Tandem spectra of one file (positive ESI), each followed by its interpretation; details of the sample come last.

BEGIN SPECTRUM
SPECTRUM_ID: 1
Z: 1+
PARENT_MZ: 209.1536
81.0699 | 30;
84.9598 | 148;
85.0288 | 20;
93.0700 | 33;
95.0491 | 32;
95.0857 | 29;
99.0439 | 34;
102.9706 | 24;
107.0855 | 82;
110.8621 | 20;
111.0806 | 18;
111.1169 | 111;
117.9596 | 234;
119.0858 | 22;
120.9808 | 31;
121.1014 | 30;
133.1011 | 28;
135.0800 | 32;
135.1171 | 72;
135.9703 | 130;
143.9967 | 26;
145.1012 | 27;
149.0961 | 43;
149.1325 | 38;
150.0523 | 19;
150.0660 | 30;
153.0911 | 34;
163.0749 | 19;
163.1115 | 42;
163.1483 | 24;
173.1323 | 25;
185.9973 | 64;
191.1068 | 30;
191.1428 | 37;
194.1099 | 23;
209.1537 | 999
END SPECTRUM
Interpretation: Low-mass fragments fit 163.1483 C12H19+, 149.1325 C11H17+, 149.0961 C10H13O+, 135.1171 C10H15+, 133.1011 C10H13+, 121.1014 C9H13+, 119.0858 C9H11+, 111.1169 C8H15+, 111.0806 C7H11O+, 107.0855 C8H11+, 99.0439 C5H7O2+, 95.0857 C7H11+, 95.0491 C6H7O+, 93.0700 C7H9+, 85.0288 C4H5O2+, 81.0699 C6H9+. No confident formula. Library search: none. It comes off at 595 s.

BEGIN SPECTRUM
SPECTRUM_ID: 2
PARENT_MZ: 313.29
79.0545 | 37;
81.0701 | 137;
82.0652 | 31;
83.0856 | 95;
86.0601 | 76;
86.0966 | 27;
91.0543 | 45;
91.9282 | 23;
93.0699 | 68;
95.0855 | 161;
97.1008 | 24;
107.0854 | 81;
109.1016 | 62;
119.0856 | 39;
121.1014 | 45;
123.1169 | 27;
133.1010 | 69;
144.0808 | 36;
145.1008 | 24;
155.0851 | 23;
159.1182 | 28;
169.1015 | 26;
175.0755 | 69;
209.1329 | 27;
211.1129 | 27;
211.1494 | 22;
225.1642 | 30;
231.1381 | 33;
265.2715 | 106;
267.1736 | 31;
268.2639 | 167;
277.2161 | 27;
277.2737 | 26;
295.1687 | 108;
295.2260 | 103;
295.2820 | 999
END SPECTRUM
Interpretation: Low-mass fragments fit 133.1010 C10H13+, 109.1016 C8H13+, 107.0854 C8H11+, 95.0855 C7H11+, 93.0699 C7H9+, 86.0601 C4H8NO+, 83.0856 C6H11+, 81.0701 C6H9+. No confident formula. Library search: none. It comes off at 597 s.

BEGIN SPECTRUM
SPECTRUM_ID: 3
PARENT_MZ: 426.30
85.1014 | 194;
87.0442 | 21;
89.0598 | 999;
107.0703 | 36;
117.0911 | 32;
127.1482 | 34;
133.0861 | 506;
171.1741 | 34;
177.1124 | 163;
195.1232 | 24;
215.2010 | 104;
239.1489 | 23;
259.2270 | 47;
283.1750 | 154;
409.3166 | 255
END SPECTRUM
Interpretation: Low-mass fragments fit 133.0861 C6H13O3+, 89.0598 C4H9O2+, 85.1014 C6H13+. Often a marker: 133.0861 (polyethylene glycol unit), 89.0598 (polyethylene glycol unit); isomers are possible. No confident formula. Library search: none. It comes off at 599 s.

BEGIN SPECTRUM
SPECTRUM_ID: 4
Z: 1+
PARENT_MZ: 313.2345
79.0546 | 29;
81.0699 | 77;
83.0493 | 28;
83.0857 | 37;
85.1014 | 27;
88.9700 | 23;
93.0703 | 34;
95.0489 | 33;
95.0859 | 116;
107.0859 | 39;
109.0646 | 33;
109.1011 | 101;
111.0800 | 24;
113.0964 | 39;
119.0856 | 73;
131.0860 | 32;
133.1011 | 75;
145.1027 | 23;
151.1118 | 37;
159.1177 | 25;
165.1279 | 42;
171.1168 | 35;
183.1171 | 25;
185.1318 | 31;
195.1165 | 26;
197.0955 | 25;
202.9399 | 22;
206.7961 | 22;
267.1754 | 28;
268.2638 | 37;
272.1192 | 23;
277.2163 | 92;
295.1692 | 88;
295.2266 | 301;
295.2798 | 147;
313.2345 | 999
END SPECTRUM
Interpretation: Low-mass fragments fit 113.0964 C7H13O+, 109.1011 C8H13+, 107.0859 C8H11+, 95.0859 C7H11+, 93.0703 C7H9+, 85.1014 C6H13+, 83.0857 C6H11+, 83.0493 C5H7O+, 81.0699 C6H9+, 79.0546 C6H7+. No confident formula. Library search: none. It comes off at 603 s.

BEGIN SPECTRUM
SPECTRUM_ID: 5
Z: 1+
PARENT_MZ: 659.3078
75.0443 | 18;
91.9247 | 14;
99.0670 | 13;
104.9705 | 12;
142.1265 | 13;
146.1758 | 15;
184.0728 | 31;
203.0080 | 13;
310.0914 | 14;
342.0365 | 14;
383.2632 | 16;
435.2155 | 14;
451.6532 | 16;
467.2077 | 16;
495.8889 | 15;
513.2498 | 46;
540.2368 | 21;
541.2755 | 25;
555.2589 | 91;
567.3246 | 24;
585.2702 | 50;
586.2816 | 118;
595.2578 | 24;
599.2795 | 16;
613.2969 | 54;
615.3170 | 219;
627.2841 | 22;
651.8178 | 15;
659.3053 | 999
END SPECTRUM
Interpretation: Low-mass fragments fit 75.0443 C3H7O2+. No confident formula. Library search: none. It comes off at 606 s.

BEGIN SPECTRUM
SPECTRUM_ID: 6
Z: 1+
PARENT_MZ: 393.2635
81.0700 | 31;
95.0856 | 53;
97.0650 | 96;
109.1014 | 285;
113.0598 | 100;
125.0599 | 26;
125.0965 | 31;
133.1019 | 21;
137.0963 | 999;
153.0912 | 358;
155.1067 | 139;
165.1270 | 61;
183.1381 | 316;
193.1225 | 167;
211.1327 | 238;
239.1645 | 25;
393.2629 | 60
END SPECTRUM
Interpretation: Low-mass fragments fit 155.1067 C9H15O2+, 137.0963 C9H13O+, 113.0598 C6H9O2+, 109.1014 C8H13+, 97.0650 C6H9O+, 95.0856 C7H11+. No confident formula. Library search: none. It comes off at 609 s.

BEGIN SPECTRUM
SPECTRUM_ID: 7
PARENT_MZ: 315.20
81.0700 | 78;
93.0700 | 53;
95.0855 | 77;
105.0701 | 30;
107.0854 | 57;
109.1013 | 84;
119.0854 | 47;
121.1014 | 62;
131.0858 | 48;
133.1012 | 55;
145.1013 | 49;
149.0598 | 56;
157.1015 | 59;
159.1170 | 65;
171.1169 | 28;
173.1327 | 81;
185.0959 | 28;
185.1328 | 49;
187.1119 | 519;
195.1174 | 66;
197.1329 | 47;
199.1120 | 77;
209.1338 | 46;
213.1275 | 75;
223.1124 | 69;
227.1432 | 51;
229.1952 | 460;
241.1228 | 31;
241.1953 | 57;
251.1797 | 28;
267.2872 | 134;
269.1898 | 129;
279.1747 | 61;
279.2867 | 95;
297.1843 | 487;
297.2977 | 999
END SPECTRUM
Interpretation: Low-mass fragments fit 121.1014 C9H13+, 109.1013 C8H13+, 107.0854 C8H11+, 95.0855 C7H11+, 93.0700 C7H9+, 81.0700 C6H9+. No confident formula. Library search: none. It comes off at 609 s.

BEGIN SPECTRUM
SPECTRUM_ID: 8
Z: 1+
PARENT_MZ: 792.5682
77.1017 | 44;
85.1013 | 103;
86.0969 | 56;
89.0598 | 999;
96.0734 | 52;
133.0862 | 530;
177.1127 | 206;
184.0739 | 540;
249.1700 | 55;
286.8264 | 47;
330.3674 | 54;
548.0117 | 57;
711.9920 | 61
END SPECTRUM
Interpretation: Low-mass fragments fit 133.0862 C6H13O3+, 89.0598 C4H9O2+, 86.0969 C5H12N+, 85.1013 C6H13+. Often a marker: 133.0862 (polyethylene glycol unit), 89.0598 (polyethylene glycol unit); isomers are possible. No confident formula. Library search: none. It comes off at 612 s.

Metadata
Source given for the study: environmental samples
Acquired on: Q Exactive
Method: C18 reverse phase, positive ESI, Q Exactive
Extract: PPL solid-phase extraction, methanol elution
Material: seawater dissolved organic matter
Data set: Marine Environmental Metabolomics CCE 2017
